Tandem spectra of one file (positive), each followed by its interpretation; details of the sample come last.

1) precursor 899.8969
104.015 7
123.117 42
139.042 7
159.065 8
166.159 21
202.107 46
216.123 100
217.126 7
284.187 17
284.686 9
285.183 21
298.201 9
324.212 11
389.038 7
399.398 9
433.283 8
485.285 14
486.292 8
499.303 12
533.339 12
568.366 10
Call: Small ions: 166.159 C11H20N+, 159.065 C7H11O4+, 123.117 C9H15+. The spectrum may be mixed. Observed at 7.1 min. Energy setting: 30.

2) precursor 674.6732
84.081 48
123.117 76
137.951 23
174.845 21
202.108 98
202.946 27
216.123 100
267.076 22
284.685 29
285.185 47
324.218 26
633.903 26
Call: Small ions: 123.117 C9H15+, 84.081 C5H10N+. Often a marker: 84.081 (lysine or pipecolate immonium); isomers are possible. The spectrum may be mixed. Observed at 7.2 min. Energy setting: 30.

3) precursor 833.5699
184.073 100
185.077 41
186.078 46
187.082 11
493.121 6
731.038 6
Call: Ion formula probably C44H83NO11P+. What was isolated is the M+1 isotope of that ion. Estimated probability 0.72. Observed at 7.2 min. Energy setting: 30.

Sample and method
Organism: Caenorhabditis elegans
MS platform: Thermo Orbitrap ID-X Tribrid
Genotype: wild type
Medium: NGM plates with OP50, 51 mM NaCl
Time: day 1 adult
Material: whole worms (day 1 adults)
Method: positive mode lipidomics, C18
This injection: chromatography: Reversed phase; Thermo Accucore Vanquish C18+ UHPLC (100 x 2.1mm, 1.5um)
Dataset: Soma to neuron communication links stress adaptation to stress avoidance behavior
